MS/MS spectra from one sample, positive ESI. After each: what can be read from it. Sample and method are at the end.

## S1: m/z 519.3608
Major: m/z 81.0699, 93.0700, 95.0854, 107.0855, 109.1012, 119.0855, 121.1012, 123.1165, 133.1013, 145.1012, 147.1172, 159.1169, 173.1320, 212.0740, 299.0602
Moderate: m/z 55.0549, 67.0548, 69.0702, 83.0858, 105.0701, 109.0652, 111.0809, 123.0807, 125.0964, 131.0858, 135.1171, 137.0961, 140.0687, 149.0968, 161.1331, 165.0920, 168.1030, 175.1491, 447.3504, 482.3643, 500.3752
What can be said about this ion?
Tentative composition C29H52NaO6+. This scan alone may not settle the call. Elutes at 4.2 min.
Annotated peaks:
55.0549 C4H7+
67.0548 C5H7+
69.0702 C5H9+
81.0699 C6H9+
83.0858 C6H11+
93.0700 C7H9+
95.0854 C7H11+
105.0701 C8H9+
107.0855 C8H11+
109.0652 C7H9O+
109.1012 C8H13+
111.0809 C7H11O+
119.0855 C9H11+
123.0807 C8H11O+
123.1165 C9H15+
125.0964 C8H13O+
131.0858 C10H11+
135.1171 C10H15+
137.0961 C9H13O+
145.1012 C11H13+
147.1172 C11H15+
149.0968 C10H13O+
159.1169 C12H15+
161.1331 C12H17+
165.0920 C10H13O2+
173.1320 C13H17+
175.1491 C13H19+

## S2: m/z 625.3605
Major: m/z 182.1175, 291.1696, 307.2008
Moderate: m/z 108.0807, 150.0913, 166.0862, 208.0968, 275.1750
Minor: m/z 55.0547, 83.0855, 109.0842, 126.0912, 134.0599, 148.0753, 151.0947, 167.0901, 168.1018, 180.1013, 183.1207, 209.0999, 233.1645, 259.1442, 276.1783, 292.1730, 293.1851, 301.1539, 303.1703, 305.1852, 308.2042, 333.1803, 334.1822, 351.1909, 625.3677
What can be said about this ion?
Tentative composition C34H49N4O7+. Elutes at 4.3 min.
Annotated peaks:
108.0807 C7H10N+
126.0912 C7H12NO+
150.0913 C9H12NO+
166.0862 C9H12NO2+
182.1175 C10H16NO2+
208.0968 C11H14NO3+
233.1645 C14H21N2O+
275.1750 C16H23N2O2+
291.1696 C16H23N2O3+
301.1539 C17H21N2O3+
307.2008 C17H27N2O3+
333.1803 C18H25N2O4+

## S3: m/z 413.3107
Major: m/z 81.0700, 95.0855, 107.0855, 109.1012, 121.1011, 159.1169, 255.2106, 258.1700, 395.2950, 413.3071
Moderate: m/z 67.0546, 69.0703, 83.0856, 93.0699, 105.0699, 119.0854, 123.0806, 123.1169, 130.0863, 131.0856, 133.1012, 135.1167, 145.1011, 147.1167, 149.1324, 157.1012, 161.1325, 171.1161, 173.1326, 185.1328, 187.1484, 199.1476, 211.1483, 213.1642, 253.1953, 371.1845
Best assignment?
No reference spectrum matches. Ranked ion formulas (unconfirmed): C21H41N4O4+ (95% of fragment height). Fragments with one fitting formula: 173.1326 C13H17+, 161.1325 C12H17+, 159.1169 C12H15+, 157.1012 C12H13+, 149.1324 C11H17+, 147.1167 C11H15+, 145.1011 C11H13+, 135.1167 C10H15+, 131.0856 C10H11+, 123.1169 C9H15+, 119.0854 C9H11+, 109.1012 C8H13+, 107.0855 C8H11+, 105.0699 C8H9+, 95.0855 C7H11+, 93.0699 C7H9+, 83.0856 C6H11+, 81.0700 C6H9+, 69.0703 C5H9+, 67.0546 C5H7+. Elutes at 4.2 min.

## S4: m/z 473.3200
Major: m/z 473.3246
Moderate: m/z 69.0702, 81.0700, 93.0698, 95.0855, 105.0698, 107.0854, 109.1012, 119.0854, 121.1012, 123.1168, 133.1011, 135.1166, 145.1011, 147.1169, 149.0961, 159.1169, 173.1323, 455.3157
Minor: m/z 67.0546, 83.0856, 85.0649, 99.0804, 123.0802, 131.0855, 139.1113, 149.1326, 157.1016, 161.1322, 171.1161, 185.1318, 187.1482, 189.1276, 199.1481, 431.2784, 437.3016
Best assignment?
Tentative composition C27H46NaO5+. This scan alone may not settle the call. Elutes at 4.3 min.
Annotated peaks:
67.0546 C5H7+
69.0702 C5H9+
81.0700 C6H9+
83.0856 C6H11+
85.0649 C5H9O+
93.0698 C7H9+
95.0855 C7H11+
99.0804 C6H11O+
105.0698 C8H9+
107.0854 C8H11+
109.1012 C8H13+
119.0854 C9H11+
123.0802 C8H11O+
123.1168 C9H15+
131.0855 C10H11+
135.1166 C10H15+
139.1113 C9H15O+
145.1011 C11H13+
147.1169 C11H15+
149.0961 C10H13O+
149.1326 C11H17+
157.1016 C12H13+
159.1169 C12H15+
161.1322 C12H17+
171.1161 C13H15+
173.1323 C13H17+
185.1318 C14H17+
187.1482 C14H19+
189.1276 C13H17O+
199.1481 C15H19+
431.2784 C24H40NaO5+
455.3157 C27H44NaO4+
473.3246 C27H46NaO5+ precursor

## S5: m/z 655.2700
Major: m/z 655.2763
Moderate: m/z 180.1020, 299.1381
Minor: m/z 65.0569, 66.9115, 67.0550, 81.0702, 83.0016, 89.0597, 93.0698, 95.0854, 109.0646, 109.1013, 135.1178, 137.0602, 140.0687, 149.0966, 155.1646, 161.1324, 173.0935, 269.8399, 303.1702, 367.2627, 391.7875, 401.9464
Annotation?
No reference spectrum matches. No formula scored well. Fragments with one fitting formula: 161.1324 C12H17+, 135.1178 C10H15+, 109.1013 C8H13+, 95.0854 C7H11+, 93.0698 C7H9+, 89.0597 C4H9O2+, 81.0702 C6H9+, 67.0550 C5H7+. Often a marker: 89.0597 (polyethylene glycol unit); isomers are possible. Elutes at 4.2 min.

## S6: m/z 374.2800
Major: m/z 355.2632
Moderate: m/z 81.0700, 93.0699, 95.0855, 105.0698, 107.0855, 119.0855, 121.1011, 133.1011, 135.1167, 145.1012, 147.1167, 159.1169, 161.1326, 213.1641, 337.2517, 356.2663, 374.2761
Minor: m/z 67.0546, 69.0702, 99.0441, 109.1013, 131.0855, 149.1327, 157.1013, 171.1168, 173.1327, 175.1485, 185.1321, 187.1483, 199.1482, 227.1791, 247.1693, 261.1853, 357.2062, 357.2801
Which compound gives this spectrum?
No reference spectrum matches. No formula scored well. Fragments with one fitting formula: 173.1327 C13H17+, 171.1168 C13H15+, 161.1326 C12H17+, 159.1169 C12H15+, 157.1013 C12H13+, 149.1327 C11H17+, 147.1167 C11H15+, 145.1012 C11H13+, 135.1167 C10H15+, 131.0855 C10H11+, 119.0855 C9H11+, 109.1013 C8H13+, 107.0855 C8H11+, 105.0698 C8H9+, 95.0855 C7H11+, 93.0699 C7H9+, 81.0700 C6H9+, 69.0702 C5H9+, 67.0546 C5H7+. Elutes at 4.2 min.

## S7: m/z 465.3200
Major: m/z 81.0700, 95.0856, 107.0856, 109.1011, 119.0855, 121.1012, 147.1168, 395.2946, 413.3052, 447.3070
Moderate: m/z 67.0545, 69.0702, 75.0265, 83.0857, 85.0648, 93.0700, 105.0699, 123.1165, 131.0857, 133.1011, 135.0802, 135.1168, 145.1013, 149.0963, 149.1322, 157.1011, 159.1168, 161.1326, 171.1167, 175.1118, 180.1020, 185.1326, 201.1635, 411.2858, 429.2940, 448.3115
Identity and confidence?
The ion is C27H45O6+. Class: Steroids and steroid derivatives. This scan alone may not settle the call. Elutes at 4.1 min.
Annotated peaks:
67.0545 C5H7+
69.0702 C5H9+
81.0700 C6H9+
83.0857 C6H11+
85.0648 C5H9O+
93.0700 C7H9+
95.0856 C7H11+
105.0699 C8H9+
107.0856 C8H11+
109.1011 C8H13+
119.0855 C9H11+
123.1165 C9H15+
131.0857 C10H11+
135.0802 C9H11O+
135.1168 C10H15+
145.1013 C11H13+
147.1168 C11H15+
149.0963 C10H13O+
149.1322 C11H17+
157.1011 C12H13+
159.1168 C12H15+
161.1326 C12H17+
171.1167 C13H15+
175.1118 C12H15O+
185.1326 C14H17+
201.1635 C15H21+

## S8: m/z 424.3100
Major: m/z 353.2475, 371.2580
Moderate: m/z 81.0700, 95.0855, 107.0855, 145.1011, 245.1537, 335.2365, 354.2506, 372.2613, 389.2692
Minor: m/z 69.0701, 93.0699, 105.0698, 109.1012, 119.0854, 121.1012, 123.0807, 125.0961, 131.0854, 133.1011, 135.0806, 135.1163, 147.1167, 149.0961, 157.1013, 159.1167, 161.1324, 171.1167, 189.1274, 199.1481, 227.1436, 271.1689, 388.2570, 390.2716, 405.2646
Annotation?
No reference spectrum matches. No formula scored well. Fragments with one fitting formula: 171.1167 C13H15+, 161.1324 C12H17+, 159.1167 C12H15+, 157.1013 C12H13+, 147.1167 C11H15+, 145.1011 C11H13+, 135.1163 C10H15+, 131.0854 C10H11+, 119.0854 C9H11+, 109.1012 C8H13+, 107.0855 C8H11+, 105.0698 C8H9+, 95.0855 C7H11+, 93.0699 C7H9+, 81.0700 C6H9+, 69.0701 C5H9+. Elutes at 4.2 min.

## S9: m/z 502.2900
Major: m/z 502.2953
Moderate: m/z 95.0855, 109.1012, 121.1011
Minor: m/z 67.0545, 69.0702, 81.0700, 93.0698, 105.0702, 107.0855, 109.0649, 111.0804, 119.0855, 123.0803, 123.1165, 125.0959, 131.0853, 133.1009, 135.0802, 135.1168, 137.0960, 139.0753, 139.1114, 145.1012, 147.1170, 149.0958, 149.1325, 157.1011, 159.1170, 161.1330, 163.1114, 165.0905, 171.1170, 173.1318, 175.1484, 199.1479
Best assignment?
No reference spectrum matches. Ranked ion formulas (unconfirmed): C25H45NO7P+ (100% of fragment height). Fragments with one fitting formula: 171.1170 C13H15+, 161.1330 C12H17+, 159.1170 C12H15+, 157.1011 C12H13+, 149.1325 C11H17+, 147.1170 C11H15+, 145.1012 C11H13+, 135.1168 C10H15+, 131.0853 C10H11+, 123.1165 C9H15+, 119.0855 C9H11+, 109.1012 C8H13+, 107.0855 C8H11+, 105.0702 C8H9+, 95.0855 C7H11+, 93.0698 C7H9+, 81.0700 C6H9+, 69.0702 C5H9+, 67.0545 C5H7+. Elutes at 4.2 min.

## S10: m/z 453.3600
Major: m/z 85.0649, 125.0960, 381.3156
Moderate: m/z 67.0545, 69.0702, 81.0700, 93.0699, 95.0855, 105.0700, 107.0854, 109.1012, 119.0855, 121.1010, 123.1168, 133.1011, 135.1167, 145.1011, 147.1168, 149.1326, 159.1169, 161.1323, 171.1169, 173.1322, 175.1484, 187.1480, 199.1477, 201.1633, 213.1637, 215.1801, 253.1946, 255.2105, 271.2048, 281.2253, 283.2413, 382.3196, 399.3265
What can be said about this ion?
[M+H]+ of C27H48O5; a weak lead is 5beta-Bufol, CC(CCCC(C)(O)CO)C1CCC2C3C(O)CC4CC(O)CCC4(C)C3CC(O)C12C or something close to it. Class: Steroids and steroid derivatives. Elutes at 4.2 min.
Annotated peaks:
67.0545 C5H7+
69.0702 C5H9+
81.0700 C6H9+
85.0649 C5H9O+
93.0699 C7H9+
95.0855 C7H11+
105.0700 C8H9+
107.0854 C8H11+
109.1012 C8H13+
119.0855 C9H11+
123.1168 C9H15+
125.0960 C8H13O+
135.1167 C10H15+
145.1011 C11H13+
147.1168 C11H15+
149.1326 C11H17+
159.1169 C12H15+
161.1323 C12H17+
171.1169 C13H15+
173.1322 C13H17+
175.1484 C13H19+
187.1480 C14H19+
199.1477 C15H19+
201.1633 C15H21+
213.1637 C16H21+
215.1801 C16H23+
381.3156 C27H41O+
399.3265 C27H43O2+

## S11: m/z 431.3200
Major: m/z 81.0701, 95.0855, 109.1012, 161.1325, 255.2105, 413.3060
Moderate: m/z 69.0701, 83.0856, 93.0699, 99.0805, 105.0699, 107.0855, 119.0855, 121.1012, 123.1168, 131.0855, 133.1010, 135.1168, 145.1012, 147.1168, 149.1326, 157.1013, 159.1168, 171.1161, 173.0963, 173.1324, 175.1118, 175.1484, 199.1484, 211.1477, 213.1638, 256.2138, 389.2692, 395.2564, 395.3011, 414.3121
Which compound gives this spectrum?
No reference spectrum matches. Ranked ion formulas (unconfirmed): C24H47O4S+ (84% of fragment height). Neutral losses: 2 H2O to 395.3011. Fragments with one fitting formula: 173.1324 C13H17+, 161.1325 C12H17+, 159.1168 C12H15+, 157.1013 C12H13+, 149.1326 C11H17+, 147.1168 C11H15+, 145.1012 C11H13+, 135.1168 C10H15+, 131.0855 C10H11+, 123.1168 C9H15+, 119.0855 C9H11+, 109.1012 C8H13+, 107.0855 C8H11+, 105.0699 C8H9+, 95.0855 C7H11+, 93.0699 C7H9+, 83.0856 C6H11+, 81.0701 C6H9+, 69.0701 C5H9+. Elutes at 4.2 min.

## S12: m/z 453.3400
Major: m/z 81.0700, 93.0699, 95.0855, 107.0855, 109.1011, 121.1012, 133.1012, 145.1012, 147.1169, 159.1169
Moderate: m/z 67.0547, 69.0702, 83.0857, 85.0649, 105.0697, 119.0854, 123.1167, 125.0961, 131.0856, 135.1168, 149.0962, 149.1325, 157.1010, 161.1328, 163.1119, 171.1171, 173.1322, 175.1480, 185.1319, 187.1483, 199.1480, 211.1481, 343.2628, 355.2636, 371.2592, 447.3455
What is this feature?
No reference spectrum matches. Ranked ion formulas (unconfirmed): C27H49O3S+ (96% of fragment height); C23H49O8+ (96% of fragment height). Fragments with one fitting formula: 173.1322 C13H17+, 171.1171 C13H15+, 161.1328 C12H17+, 159.1169 C12H15+, 157.1010 C12H13+, 149.1325 C11H17+, 147.1169 C11H15+, 145.1012 C11H13+, 135.1168 C10H15+, 131.0856 C10H11+, 123.1167 C9H15+, 119.0854 C9H11+, 109.1011 C8H13+, 107.0855 C8H11+, 105.0697 C8H9+, 95.0855 C7H11+, 93.0699 C7H9+, 83.0857 C6H11+, 81.0700 C6H9+, 69.0702 C5H9+, 67.0547 C5H7+. Elutes at 4.1 min.

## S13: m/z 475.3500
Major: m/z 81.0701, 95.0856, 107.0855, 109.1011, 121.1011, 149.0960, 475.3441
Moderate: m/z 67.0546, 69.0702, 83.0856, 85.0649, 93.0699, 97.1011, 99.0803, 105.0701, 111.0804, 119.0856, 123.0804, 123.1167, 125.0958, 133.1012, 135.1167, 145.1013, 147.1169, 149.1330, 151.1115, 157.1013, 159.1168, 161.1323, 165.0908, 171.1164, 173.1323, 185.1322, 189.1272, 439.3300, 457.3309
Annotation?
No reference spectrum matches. Ranked ion formulas (unconfirmed): C28H47N2O4+ (96% of fragment height). Neutral losses: 2 H2O to 439.3300. Fragments with one fitting formula: 173.1323 C13H17+, 171.1164 C13H15+, 161.1323 C12H17+, 159.1168 C12H15+, 157.1013 C12H13+, 149.1330 C11H17+, 147.1169 C11H15+, 145.1013 C11H13+, 135.1167 C10H15+, 123.1167 C9H15+, 119.0856 C9H11+, 109.1011 C8H13+, 107.0855 C8H11+, 105.0701 C8H9+, 97.1011 C7H13+, 95.0856 C7H11+, 93.0699 C7H9+, 83.0856 C6H11+, 81.0701 C6H9+, 69.0702 C5H9+, 67.0546 C5H7+. Elutes at 4.2 min.

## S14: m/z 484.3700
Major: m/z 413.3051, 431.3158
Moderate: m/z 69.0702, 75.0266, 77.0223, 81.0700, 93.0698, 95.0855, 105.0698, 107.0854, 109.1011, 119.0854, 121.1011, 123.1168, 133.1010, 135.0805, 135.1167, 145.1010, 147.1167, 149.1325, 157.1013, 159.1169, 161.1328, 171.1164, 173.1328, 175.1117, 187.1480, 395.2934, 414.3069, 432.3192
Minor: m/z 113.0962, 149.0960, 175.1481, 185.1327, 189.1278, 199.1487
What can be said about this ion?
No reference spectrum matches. No formula scored well. Fragments with one fitting formula: 173.1328 C13H17+, 171.1164 C13H15+, 161.1328 C12H17+, 159.1169 C12H15+, 157.1013 C12H13+, 149.1325 C11H17+, 147.1167 C11H15+, 145.1010 C11H13+, 135.1167 C10H15+, 123.1168 C9H15+, 119.0854 C9H11+, 109.1011 C8H13+, 107.0854 C8H11+, 105.0698 C8H9+, 95.0855 C7H11+, 93.0698 C7H9+, 81.0700 C6H9+, 77.0223 C2H5O3+, 69.0702 C5H9+. Elutes at 4.2 min.

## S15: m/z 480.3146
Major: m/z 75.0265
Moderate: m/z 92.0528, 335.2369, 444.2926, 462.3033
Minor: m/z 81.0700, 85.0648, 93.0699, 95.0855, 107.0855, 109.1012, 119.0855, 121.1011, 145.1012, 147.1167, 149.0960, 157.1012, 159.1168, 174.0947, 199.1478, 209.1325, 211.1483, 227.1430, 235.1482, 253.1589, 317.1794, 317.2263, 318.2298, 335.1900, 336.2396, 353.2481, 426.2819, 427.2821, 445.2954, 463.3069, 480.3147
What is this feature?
[M+H]+ of C27H45NO4S; a weak lead is CSCCNC(=O)CCC(C)C1CCC2C3C(=O)CC4CC(O)CCC4(C)C3CC(O)C12C or something close to it. Class: Steroids and steroid derivatives. Elutes at 4.1 min.
Annotated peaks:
75.0265 C3H7S+
81.0700 C6H9+
92.0528 C3H10NS+
95.0855 C7H11+
107.0855 C8H11+
109.1012 C8H13+
149.0960 C10H13O+
159.1168 C12H15+
199.1478 C15H19+
209.1325 C16H17+
227.1430 C16H19O+
235.1482 C18H19+
253.1589 C18H21O+
317.1794 C16H29O4S+
317.2263 C24H29+
335.2369 C24H31O+
353.2481 C24H33O2+
426.2819 C27H40NOS+
444.2926 C27H42NO2S+
462.3033 C27H44NO3S+
480.3147 C27H46NO4S+ precursor
Structure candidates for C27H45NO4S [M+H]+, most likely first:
CSCCNC(=O)CCC(C)C1CCC2C3C(=O)CC4CC(O)CCC4(C)C3CC(O)C12C: 32%
none of these: 68%

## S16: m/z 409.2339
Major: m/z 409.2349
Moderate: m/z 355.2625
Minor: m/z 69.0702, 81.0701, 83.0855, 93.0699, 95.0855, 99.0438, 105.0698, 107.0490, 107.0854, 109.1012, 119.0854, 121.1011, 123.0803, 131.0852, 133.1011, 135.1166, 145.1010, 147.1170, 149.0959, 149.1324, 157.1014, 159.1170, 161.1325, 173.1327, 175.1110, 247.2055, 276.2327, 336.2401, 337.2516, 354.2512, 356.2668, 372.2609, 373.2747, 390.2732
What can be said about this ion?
Ion C24H34NaO4+, likely [M+Na]+ of C24H34O4; structure open. Class: Steroids and steroid derivatives. This ion alone may not settle the call. Elutes at 4.2 min.
Annotated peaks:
69.0702 C5H9+
81.0701 C6H9+
83.0855 C6H11+
93.0699 C7H9+
95.0855 C7H11+
99.0438 C5H7O2+
105.0698 C8H9+
107.0490 C7H7O+
107.0854 C8H11+
109.1012 C8H13+
119.0854 C9H11+
123.0803 C8H11O+
131.0852 C10H11+
135.1166 C10H15+
145.1010 C11H13+
147.1170 C11H15+
149.0959 C10H13O+
149.1324 C11H17+
157.1014 C12H13+
159.1170 C12H15+
161.1325 C12H17+
173.1327 C13H17+
175.1110 C12H15O+
247.2055 C17H27O+
336.2401 C22H33NaO+•
409.2349 C24H34NaO4+ precursor

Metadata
Organism or sample type: Rattus norvegicus
MS platform: Q Exactive
Sample metadata: material: feces
Data set: ONR RatStudy
Accession: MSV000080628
